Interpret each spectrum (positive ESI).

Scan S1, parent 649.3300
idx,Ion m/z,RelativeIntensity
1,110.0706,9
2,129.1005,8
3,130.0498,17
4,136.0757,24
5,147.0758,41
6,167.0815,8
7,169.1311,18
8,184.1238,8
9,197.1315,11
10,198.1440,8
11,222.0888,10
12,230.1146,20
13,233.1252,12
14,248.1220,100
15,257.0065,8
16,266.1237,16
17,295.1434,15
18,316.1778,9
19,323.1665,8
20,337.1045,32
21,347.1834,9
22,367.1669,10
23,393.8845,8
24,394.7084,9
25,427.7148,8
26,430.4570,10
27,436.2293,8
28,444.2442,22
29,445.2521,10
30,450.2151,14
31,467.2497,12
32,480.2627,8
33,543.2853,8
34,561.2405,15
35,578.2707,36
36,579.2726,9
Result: Fragments with one fitting formula: 167.0815 C8H11N2O2+, 147.0758 C5H11N2O3+, 136.0757 C8H10NO+, 130.0498 C5H8NO3+. Often a marker: 136.0757 (tyrosine immonium); isomers are possible. No formula scored well. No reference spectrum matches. Elutes at 173 s.

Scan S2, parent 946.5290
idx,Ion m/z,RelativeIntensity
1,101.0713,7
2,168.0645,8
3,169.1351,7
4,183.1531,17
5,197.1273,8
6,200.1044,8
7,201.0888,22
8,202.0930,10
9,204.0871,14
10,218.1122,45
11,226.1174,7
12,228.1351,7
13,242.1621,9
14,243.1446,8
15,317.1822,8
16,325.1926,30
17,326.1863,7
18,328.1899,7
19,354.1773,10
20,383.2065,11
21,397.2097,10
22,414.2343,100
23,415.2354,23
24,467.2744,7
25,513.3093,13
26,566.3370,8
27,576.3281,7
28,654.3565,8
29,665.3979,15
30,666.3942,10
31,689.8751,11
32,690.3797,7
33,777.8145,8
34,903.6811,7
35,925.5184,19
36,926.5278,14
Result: Fragments with one fitting formula: 101.0713 C4H9N2O+. No formula scored well. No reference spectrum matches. Elutes at 214 s.

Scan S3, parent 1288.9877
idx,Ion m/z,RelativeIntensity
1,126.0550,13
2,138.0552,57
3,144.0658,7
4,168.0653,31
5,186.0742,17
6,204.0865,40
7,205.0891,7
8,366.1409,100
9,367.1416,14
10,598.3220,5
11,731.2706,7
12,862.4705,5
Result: Fragments with one fitting formula: 168.0653 C8H10NO3+, 144.0658 C6H10NO3+, 138.0552 C7H8NO2+, 126.0550 C6H8NO2+. No formula scored well. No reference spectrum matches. Elutes at 225 s.

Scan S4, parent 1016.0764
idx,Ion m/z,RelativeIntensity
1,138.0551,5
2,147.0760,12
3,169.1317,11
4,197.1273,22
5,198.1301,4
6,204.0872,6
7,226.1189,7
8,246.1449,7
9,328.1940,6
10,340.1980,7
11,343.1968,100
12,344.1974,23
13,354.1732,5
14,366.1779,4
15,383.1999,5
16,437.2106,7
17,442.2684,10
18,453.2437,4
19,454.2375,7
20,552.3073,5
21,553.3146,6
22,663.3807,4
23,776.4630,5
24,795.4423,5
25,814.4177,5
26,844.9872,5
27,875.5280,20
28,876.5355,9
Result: Fragments with one fitting formula: 147.0760 C5H11N2O3+, 138.0551 C7H8NO2+. No formula scored well. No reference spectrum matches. Elutes at 229 s.

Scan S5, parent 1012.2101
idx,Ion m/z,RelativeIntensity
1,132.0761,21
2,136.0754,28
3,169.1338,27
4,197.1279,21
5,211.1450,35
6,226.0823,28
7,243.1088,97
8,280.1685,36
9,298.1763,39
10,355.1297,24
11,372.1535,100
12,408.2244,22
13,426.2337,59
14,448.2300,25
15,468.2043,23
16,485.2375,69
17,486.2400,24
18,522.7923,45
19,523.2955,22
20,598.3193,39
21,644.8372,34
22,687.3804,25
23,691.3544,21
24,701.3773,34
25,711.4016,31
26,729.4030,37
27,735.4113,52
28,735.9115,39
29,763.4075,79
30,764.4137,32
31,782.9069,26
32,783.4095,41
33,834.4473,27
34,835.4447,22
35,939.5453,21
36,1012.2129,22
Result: Fragments with one fitting formula: 169.1338 C9H17N2O+, 136.0754 C8H10NO+. Often a marker: 136.0754 (tyrosine immonium); isomers are possible. No formula scored well. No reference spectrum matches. Elutes at 233 s.

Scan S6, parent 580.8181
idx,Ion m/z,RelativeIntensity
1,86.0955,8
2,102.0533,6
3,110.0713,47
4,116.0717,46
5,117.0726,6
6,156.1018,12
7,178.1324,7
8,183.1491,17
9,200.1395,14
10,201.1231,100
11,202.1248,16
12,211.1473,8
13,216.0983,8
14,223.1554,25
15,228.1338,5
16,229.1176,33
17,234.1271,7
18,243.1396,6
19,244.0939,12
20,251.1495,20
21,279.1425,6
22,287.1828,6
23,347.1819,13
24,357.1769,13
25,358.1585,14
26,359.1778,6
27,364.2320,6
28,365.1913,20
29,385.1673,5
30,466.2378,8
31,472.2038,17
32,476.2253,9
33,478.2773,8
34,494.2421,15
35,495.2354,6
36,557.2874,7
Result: Fragments with one fitting formula: 156.1018 C8H14NO2+, 110.0713 C5H8N3+. Often a marker: 110.0713 (histidine immonium); isomers are possible. No formula scored well. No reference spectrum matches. Elutes at 246 s.

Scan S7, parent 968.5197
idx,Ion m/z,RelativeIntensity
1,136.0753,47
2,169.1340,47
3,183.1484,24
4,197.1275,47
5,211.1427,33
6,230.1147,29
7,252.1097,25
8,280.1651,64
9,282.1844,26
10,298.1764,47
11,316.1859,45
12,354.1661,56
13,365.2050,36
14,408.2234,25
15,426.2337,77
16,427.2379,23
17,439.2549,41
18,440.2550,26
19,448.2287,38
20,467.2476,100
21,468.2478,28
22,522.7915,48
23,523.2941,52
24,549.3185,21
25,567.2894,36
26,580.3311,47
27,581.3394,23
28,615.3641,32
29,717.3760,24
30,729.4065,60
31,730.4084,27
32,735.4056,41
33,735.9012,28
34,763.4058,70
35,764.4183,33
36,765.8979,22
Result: Fragments with one fitting formula: 169.1340 C9H17N2O+, 136.0753 C8H10NO+. Often a marker: 136.0753 (tyrosine immonium); isomers are possible. No formula scored well. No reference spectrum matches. Elutes at 249 s.

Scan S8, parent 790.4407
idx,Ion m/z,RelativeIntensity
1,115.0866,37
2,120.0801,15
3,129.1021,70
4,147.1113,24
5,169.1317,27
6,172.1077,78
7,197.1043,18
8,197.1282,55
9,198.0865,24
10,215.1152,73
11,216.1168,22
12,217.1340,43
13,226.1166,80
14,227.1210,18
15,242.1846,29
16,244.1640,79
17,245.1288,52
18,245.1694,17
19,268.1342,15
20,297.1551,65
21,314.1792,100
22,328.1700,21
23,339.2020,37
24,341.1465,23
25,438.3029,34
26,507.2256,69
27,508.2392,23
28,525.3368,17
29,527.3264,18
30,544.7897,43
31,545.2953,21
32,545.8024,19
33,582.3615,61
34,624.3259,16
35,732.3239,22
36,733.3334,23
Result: Fragments with one fitting formula: 172.1077 C7H14N3O2+, 129.1021 C6H13N2O+, 120.0801 C8H10N+, 115.0866 C5H11N2O+. Often a marker: 120.0801 (phenylalanine immonium); isomers are possible. No formula scored well. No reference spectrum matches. Elutes at 251 s.

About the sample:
Organism: Homo sapiens
Acquired on: maXis
Study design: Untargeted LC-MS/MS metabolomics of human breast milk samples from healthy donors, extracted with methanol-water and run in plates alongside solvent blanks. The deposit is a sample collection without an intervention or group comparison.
Run details: clinical group: healthy; method: positive ESI, C18 RP-UPLC, maXis Impact, 5 uL injection; material: breast milk; extract: methanol-water (4:1)
